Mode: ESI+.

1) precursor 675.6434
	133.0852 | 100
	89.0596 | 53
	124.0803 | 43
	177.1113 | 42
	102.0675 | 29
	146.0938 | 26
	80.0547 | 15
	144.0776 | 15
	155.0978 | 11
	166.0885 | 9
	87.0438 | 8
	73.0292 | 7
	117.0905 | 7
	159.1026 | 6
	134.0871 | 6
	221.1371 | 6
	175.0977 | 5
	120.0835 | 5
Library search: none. Formula: undetermined. Low-mass fragments fit 89.0596 C4H9O2+, 87.0438 C4H7O2+. Commonly read as 89.0596 (polyethylene glycol unit), though other structures fit. Eluted at 279 s.

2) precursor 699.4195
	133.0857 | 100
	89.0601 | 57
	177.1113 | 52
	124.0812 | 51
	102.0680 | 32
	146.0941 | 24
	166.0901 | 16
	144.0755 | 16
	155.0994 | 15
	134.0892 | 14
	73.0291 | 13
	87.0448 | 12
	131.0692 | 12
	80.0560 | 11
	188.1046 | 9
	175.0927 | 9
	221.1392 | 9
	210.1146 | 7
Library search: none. Formula: undetermined. Low-mass fragments fit 133.0857 C6H13O3+, 89.0601 C4H9O2+, 73.0291 C3H5O2+. Commonly read as 133.0857 (polyethylene glycol unit), 89.0601 (polyethylene glycol unit), though other structures fit. Eluted at 280 s.

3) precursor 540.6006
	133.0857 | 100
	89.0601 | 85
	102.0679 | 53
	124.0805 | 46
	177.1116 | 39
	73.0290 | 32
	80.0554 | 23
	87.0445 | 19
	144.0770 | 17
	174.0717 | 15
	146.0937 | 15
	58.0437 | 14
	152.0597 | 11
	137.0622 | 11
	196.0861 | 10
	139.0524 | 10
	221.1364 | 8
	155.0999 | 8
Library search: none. Formula: undetermined. Low-mass fragments fit 133.0857 C6H13O3+, 89.0601 C4H9O2+, 87.0445 C4H7O2+, 73.0290 C3H5O2+. Commonly read as 133.0857 (polyethylene glycol unit), 89.0601 (polyethylene glycol unit), though other structures fit. Eluted at 291 s.

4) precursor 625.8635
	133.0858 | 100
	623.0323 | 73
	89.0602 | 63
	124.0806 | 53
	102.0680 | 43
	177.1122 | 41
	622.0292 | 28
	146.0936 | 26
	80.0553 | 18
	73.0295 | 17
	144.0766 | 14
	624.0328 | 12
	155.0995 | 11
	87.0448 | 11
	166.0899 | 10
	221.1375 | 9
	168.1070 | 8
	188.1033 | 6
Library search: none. Formula: undetermined. Low-mass fragments fit 144.0766 C5H10N3O2+, 133.0858 C6H13O3+, 89.0602 C4H9O2+. Commonly read as 133.0858 (polyethylene glycol unit), 89.0602 (polyethylene glycol unit), though other structures fit. Eluted at 292 s.

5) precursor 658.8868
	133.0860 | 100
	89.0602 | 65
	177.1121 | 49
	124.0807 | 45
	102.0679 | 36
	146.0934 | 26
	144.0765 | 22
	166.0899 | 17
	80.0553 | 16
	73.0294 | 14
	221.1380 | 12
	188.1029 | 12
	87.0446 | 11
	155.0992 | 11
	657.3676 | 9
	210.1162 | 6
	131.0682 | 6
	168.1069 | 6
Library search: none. Formula: undetermined. Low-mass fragments fit 144.0765 C5H10N3O2+, 133.0860 C6H13O3+, 89.0602 C4H9O2+, 87.0446 C4H7O2+. Commonly read as 133.0860 (polyethylene glycol unit), 89.0602 (polyethylene glycol unit), though other structures fit. Eluted at 293 s.

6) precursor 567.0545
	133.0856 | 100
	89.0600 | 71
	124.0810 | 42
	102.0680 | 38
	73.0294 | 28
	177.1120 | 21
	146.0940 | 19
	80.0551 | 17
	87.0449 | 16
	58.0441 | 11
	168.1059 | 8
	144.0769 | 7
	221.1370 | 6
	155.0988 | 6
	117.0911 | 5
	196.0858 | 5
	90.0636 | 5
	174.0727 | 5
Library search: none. Formula: undetermined. Low-mass fragments fit 144.0769 C5H10N3O2+, 117.0911 C6H13O2+, 89.0600 C4H9O2+. Commonly read as 89.0600 (polyethylene glycol unit), though other structures fit. Eluted at 294 s.

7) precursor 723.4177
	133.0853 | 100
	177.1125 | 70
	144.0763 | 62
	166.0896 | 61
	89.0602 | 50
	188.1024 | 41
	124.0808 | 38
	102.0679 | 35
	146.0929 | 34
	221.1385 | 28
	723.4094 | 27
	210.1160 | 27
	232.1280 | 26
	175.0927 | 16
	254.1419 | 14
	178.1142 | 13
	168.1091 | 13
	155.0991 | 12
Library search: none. Formula: undetermined. Low-mass fragments fit 144.0763 C5H10N3O2+, 89.0602 C4H9O2+. Commonly read as 89.0602 (polyethylene glycol unit), though other structures fit. Eluted at 295 s.

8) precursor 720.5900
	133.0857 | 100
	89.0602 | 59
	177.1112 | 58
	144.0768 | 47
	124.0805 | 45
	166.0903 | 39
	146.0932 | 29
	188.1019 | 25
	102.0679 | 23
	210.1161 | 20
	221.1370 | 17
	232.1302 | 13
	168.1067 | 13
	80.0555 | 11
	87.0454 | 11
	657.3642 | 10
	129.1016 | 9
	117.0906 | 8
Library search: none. Formula: undetermined. Low-mass fragments fit 144.0768 C5H10N3O2+, 133.0857 C6H13O3+, 89.0602 C4H9O2+. Commonly read as 133.0857 (polyethylene glycol unit), 89.0602 (polyethylene glycol unit), though other structures fit. Eluted at 295 s.

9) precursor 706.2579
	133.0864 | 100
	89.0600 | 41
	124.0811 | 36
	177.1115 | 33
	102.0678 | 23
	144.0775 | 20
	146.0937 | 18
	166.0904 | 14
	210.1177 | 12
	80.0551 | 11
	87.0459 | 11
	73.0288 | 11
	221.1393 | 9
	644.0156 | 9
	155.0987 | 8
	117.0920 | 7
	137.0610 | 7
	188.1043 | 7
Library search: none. Tentative formulas, best first: C34H39F3N3O10+, score 0.86. Top candidate: [M+H]+ of C34H38F3N3O10. If C34H39F3N3O10+: assigned ions: 144.0775 C5H10N3O2+, 137.0610 C5H10FO3+, 73.0288 C3H5O2+. Eluted at 296 s.

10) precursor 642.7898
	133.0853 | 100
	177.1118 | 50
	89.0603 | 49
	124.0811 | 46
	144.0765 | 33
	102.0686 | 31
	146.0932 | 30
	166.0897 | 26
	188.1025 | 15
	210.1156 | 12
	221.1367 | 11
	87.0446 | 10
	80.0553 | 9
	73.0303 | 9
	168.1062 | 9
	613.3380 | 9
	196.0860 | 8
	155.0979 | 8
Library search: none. Formula: undetermined. Low-mass fragments fit 144.0765 C5H10N3O2+, 89.0603 C4H9O2+, 87.0446 C4H7O2+. Commonly read as 89.0603 (polyethylene glycol unit), though other structures fit. Eluted at 297 s.

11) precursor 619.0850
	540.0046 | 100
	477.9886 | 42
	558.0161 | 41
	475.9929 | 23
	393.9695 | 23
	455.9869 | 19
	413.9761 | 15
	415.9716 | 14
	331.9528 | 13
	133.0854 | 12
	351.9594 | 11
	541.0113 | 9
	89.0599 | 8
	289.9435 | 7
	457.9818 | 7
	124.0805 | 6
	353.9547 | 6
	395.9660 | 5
Reads as inorganic or metal-containing ion. Eluted at 298 s.

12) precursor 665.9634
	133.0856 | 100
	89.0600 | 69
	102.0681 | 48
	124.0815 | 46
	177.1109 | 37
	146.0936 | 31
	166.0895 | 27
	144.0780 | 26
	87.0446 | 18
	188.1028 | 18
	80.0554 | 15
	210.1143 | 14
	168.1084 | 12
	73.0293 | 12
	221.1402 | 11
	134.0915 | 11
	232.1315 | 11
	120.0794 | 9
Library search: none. Formula: undetermined. Low-mass fragments fit 89.0600 C4H9O2+, 87.0446 C4H7O2+. Commonly read as 89.0600 (polyethylene glycol unit), though other structures fit. Eluted at 298 s.

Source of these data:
Organism: Homo sapiens
Mass spectrometer: impact
Sample metadata: clinical group: inflammatory bowel disease; material: intestinal biopsy
Tags: IBD, Biopsy, GNPS, metabolomics
MassIVE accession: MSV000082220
